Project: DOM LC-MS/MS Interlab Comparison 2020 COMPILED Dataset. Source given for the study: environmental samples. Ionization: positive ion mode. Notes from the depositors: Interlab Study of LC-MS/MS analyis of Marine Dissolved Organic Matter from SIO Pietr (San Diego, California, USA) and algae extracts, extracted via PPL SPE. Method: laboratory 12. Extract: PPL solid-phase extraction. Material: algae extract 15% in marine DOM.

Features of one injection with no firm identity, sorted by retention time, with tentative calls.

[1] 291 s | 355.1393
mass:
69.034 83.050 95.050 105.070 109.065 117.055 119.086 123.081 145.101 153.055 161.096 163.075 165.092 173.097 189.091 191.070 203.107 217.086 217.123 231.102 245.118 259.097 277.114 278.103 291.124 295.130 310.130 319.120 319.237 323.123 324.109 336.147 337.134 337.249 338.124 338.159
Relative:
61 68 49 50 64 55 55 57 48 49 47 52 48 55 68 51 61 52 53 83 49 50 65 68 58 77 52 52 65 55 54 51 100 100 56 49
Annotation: Likely formula C17H22O8 ([M+H]+, ion C17H23O8+).
Fragment ions: 69.034: C4H5O+; 83.050: C5H7O+; 95.050: C6H7O+; 105.070: C8H9+; 109.065: C7H9O+; 117.055: C5H9O3+; 119.086: C9H11+; 145.101: C11H13+; 153.055: C8H9O3+; 161.096: C11H13O+; 163.075: C10H11O2+; 165.092: C10H13O2+; 173.097: C12H13O+; 189.091: C12H13O2+; 191.070: C11H11O3+; 203.107: C13H15O2+; 217.086: C13H13O3+; 217.123: C14H17O2+; 231.102: C14H15O3+; 245.118: C15H17O3+; 259.097: C15H15O4+ (C2H8O4 lost); 291.124: C16H19O5+ (CH2O2 + H2O lost)

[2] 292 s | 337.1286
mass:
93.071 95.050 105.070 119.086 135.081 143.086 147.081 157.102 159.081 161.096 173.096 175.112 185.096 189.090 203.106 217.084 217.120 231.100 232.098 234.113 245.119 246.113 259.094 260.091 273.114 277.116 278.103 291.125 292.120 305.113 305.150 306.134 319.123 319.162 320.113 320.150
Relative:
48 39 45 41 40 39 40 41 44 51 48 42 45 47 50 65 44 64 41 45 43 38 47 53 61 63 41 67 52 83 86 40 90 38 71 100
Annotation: Ion formula C17H21O7+; adduct and structure open. This scan alone may not settle the call.

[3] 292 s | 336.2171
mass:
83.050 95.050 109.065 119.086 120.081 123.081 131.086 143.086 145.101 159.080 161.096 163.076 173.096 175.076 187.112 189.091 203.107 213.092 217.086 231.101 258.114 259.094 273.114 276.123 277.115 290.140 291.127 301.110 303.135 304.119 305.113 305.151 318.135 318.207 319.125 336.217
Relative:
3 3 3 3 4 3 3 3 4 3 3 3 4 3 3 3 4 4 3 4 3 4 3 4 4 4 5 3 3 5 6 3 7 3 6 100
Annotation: Best ion formula, uncertain: C19H30NO4+.

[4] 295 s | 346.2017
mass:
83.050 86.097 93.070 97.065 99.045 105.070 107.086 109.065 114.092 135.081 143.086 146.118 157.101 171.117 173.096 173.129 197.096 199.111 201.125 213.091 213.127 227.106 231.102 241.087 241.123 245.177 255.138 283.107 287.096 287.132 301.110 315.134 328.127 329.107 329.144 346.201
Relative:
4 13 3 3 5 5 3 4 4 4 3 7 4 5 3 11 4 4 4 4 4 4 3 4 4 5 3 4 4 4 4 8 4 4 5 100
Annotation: Best ion formula, uncertain: C20H28NO4+.
Fragment ions: 83.050: C5H7O+; 86.097: C5H12N+; 93.070: C7H9+; 97.065: C6H9O+; 99.045: C5H7O2+; 105.070: C8H9+; 107.086: C8H11+; 109.065: C7H9O+; 114.092: C6H12NO+; 135.081: C9H11O+; 143.086: C11H11+; 146.118: C7H16NO2+; 157.101: C12H13+; 171.117: C13H15+; 173.096: C12H13O+; 197.096: C14H13O+; 199.111: C14H15O+; 213.127: C15H17O+; 231.102: C14H15O3+; 241.123: C16H17O2+; 245.177: C16H23NO+•; 255.138: C17H19O2+ (C3H9NO2 lost); 346.201: C20H28NO4+ (precursor)

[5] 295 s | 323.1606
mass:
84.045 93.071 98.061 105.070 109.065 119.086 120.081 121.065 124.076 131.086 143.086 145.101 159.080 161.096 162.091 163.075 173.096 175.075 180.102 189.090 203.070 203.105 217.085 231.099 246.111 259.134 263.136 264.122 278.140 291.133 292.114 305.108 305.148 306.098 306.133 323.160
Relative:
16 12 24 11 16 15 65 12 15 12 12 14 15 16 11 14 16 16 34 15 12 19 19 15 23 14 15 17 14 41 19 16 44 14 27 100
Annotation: Best ion formula, uncertain: C16H23N2O5+.
Fragment ions: 84.045: C4H6NO+; 93.071: C7H9+; 98.061: C5H8NO+; 105.070: C8H9+; 109.065: C7H9O+; 119.086: C9H11+; 120.081: C8H10N+; 121.065: C8H9O+; 124.076: C7H10NO+; 131.086: C10H11+; 143.086: C11H11+; 145.101: C11H13+; 159.080: C11H11O+; 161.096: C11H13O+; 162.091: C10H12NO+; 173.096: C12H13O+; 175.075: C11H11O2+; 180.102: C10H14NO2+; 203.070: C12H11O3+; 231.099: C9H15N2O5+ (C7H8 lost); 278.140: C15H20NO4+ (CH3NO lost); 323.160: C16H23N2O5+ (precursor)

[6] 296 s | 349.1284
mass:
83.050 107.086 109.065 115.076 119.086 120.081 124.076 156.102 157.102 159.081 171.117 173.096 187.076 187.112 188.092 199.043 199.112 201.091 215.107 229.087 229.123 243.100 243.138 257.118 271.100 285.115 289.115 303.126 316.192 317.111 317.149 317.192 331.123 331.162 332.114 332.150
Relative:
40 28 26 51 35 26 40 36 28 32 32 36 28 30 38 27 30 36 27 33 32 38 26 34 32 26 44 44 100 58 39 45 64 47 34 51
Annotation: Precursor loses C6H10O5 to 187.076, C6H8O6 to 173.096. Low-mass fragments fit 157.102 C12H13+, 156.102 C8H14NO2+, 124.076 C7H10NO+, 120.081 C8H10N+, 119.086 C9H11+, 115.076 C6H11O2+, 109.065 C7H9O+, 107.086 C8H11+, 83.050 C5H7O+.

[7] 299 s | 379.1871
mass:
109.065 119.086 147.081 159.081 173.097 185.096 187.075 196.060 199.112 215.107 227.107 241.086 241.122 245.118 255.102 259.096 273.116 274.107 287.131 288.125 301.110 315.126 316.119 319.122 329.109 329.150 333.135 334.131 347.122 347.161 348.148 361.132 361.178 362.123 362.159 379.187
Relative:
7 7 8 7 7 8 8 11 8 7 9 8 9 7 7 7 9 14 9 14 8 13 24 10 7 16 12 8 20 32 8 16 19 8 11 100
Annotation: Precursor loses H2O to 361.178, C2H7N to 334.131, C3H9NO2 to 288.125. Low-mass fragments fit 119.086 C9H11+, 109.065 C7H9O+.

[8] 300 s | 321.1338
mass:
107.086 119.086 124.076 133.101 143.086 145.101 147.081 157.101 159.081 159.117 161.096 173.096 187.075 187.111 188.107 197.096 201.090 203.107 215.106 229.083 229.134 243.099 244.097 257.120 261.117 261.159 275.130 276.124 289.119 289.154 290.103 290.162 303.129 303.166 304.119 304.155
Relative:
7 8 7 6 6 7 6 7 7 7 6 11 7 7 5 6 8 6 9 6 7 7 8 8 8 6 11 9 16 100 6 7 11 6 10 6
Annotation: Likely formula C17H20O6 ([M+H]+, ion C17H21O6+).

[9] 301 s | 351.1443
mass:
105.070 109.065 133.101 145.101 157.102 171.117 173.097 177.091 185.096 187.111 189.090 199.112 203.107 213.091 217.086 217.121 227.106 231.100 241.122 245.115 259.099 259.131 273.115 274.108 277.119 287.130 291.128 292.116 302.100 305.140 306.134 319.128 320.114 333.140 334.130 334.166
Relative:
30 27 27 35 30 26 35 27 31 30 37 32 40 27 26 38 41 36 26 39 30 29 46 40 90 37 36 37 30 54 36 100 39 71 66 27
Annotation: Precursor loses CH2O2 to 305.140, CH2O2 + H2O to 287.130. Low-mass fragments fit 171.117 C13H15+, 157.102 C12H13+, 145.101 C11H13+, 109.065 C7H9O+, 105.070 C8H9+.

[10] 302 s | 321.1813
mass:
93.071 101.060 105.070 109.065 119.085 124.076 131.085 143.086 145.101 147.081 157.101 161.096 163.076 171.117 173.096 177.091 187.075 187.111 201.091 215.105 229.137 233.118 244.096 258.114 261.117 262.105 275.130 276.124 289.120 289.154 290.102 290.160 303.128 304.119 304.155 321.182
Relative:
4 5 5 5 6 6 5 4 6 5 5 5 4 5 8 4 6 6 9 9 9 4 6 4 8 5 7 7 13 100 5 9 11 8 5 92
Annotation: Best ion formula, uncertain: C17H25N2O4+. This scan alone may not settle the call.

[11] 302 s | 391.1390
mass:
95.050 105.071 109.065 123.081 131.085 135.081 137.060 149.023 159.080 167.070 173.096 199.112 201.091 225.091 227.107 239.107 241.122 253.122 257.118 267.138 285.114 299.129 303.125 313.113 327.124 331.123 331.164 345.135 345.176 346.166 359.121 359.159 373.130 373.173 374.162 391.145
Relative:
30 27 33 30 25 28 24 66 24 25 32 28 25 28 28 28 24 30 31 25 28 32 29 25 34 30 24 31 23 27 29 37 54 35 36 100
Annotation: Likely formula C20H22O8 ([M+H]+, ion C20H23O8+).
Fragment ions: 95.050: C6H7O+; 105.071: C8H9+; 109.065: C7H9O+; 131.085: C10H11+; 135.081: C9H11O+; 137.060: C8H9O2+; 149.023: C8H5O3+; 159.080: C11H11O+; 167.070: C9H11O3+; 173.096: C12H13O+; 199.112: C14H15O+; 201.091: C13H13O2+; 225.091: C15H13O2+; 227.107: C15H15O2+; 239.107: C16H15O2+; 241.122: C16H17O2+; 253.122: C17H17O2+; 257.118: C16H17O3+; 267.138: C18H19O2+; 285.114: C17H17O4+; 299.129: C18H19O4+ (C2H4O4 lost); 327.124: C19H19O5+ (CH2O2 + H2O lost); 345.135: C19H21O6+ (CH2O2 lost); 373.130: C20H21O7+ (H2O lost)

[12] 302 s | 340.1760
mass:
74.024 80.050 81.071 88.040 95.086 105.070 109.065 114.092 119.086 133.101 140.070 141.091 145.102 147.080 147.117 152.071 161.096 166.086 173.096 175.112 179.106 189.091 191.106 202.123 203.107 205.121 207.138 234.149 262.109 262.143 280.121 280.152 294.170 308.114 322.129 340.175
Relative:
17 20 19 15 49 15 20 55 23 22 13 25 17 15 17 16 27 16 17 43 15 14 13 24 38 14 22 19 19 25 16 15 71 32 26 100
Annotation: Likely formula C17H25NO6 ([M+H]+, ion C17H26NO6+). Class: Carboxylic acids and derivatives.
Fragment ions: 74.024: C2H4NO2+; 80.050: C5H6N+; 81.071: C6H9+; 88.040: C3H6NO2+; 95.086: C7H11+; 105.070: C8H9+; 109.065: C7H9O+; 114.092: C6H12NO+; 119.086: C9H11+; 140.070: C7H10NO2+; 141.091: C8H13O2+; 145.102: C11H13+; 147.080: C10H11O+; 147.117: C11H15+; 152.071: C8H10NO2+; 161.096: C11H13O+; 166.086: C9H12NO2+; 173.096: C12H13O+; 175.112: C12H15O+; 179.106: C11H15O2+; 189.091: C12H13O2+; 191.106: C12H15O2+; 202.123: C13H16NO+; 203.107: C13H15O2+; 207.138: C13H19O2+; 234.149: C14H20NO2+; 262.109: C14H16NO4+ (C3H10O2 lost); 340.175: C17H26NO6+ (precursor)

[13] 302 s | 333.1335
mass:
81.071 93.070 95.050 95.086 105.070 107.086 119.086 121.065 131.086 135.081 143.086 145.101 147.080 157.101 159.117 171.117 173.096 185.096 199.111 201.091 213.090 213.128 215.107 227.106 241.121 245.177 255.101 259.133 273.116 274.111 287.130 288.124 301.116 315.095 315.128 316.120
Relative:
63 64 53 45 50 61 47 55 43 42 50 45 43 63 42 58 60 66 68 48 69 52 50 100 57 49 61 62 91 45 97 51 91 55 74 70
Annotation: Likely formula C18H20O6 ([M+H]+, ion C18H21O6+).
Fragment ions: 81.071: C6H9+; 93.070: C7H9+; 95.050: C6H7O+; 95.086: C7H11+; 105.070: C8H9+; 107.086: C8H11+; 119.086: C9H11+; 121.065: C8H9O+; 131.086: C10H11+; 135.081: C9H11O+; 143.086: C11H11+; 145.101: C11H13+; 147.080: C10H11O+; 157.101: C12H13+; 159.117: C12H15+; 171.117: C13H15+; 173.096: C12H13O+; 185.096: C13H13O+; 199.111: C14H15O+; 201.091: C13H13O2+; 213.128: C15H17O+; 215.107: C14H15O2+

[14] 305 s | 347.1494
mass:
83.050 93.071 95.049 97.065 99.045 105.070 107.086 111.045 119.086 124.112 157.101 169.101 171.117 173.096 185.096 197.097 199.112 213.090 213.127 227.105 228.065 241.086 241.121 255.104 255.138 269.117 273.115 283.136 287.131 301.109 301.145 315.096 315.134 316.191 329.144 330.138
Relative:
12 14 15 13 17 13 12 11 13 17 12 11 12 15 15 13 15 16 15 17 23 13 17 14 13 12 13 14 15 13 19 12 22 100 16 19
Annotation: Precursor loses CH2O2 to 301.145, C2H6O to 301.109, C6H10O5 to 185.096, C6H8O6 to 171.117. Low-mass fragments fit 171.117 C13H15+, 169.101 C13H13+, 157.101 C12H13+, 124.112 C8H14N+, 119.086 C9H11+, 111.045 C6H7O2+, 107.086 C8H11+, 105.070 C8H9+, 99.045 C5H7O2+, 97.065 C6H9O+, 95.049 C6H7O+, 93.071 C7H9+, 83.050 C5H7O+.

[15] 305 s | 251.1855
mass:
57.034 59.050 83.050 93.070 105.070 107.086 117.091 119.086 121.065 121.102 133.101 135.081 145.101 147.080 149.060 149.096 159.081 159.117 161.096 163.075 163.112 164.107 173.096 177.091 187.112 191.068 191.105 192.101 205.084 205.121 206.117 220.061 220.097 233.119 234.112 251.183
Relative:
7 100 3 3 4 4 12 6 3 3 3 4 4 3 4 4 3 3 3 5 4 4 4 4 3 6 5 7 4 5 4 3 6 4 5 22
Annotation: [M+H]+ of C12H26O5; best candidate, uncertain: Tetrapropylene glycol, CC(O)COC(C)COC(C)COC(C)CO.
Fragment ions: 57.034: C3H5O+; 59.050: C3H7O+; 107.086: C8H11+; 117.091: C6H13O2+; 119.086: C9H11+
Structure candidates for C12H26O5 [M+H]+, most likely first: Tetrapropylene glycol, CC(O)COC(C)COC(C)COC(C)CO, p=50%; CC(O)COC(C)COCC(C)OCC(C)O, p=5%; something else, p=45%

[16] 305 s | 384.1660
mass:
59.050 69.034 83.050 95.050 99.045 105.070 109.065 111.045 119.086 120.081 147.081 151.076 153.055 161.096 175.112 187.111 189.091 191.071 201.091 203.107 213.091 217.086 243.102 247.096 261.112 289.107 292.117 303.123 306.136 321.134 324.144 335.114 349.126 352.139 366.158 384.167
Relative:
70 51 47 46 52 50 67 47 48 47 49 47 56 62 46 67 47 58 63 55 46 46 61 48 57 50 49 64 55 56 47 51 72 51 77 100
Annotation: Ion formula C18H26NO8+; adduct and structure open. This scan alone may not settle the call.
Fragment ions: 59.050: C3H7O+; 69.034: C4H5O+; 83.050: C5H7O+; 95.050: C6H7O+; 99.045: C5H7O2+; 105.070: C8H9+; 109.065: C7H9O+; 111.045: C6H7O2+; 119.086: C9H11+; 147.081: C10H11O+; 151.076: C9H11O2+; 153.055: C8H9O3+; 161.096: C11H13O+; 175.112: C12H15O+; 189.091: C12H13O2+; 191.071: C11H11O3+; 201.091: C13H13O2+; 203.107: C13H15O2+; 217.086: C13H13O3+; 243.102: C15H15O3+; 261.112: C15H17O4+; 289.107: C16H17O5+ (C2H9NO3 lost); 303.123: C17H19O5+ (CH7NO3 lost); 321.134: C17H21O6+ (CH5NO2 lost); 324.144: C16H22NO6+ (C2H4O2 lost); 335.114: C17H19O7+ (CH7NO lost); 384.167: C18H26NO8+ (precursor)
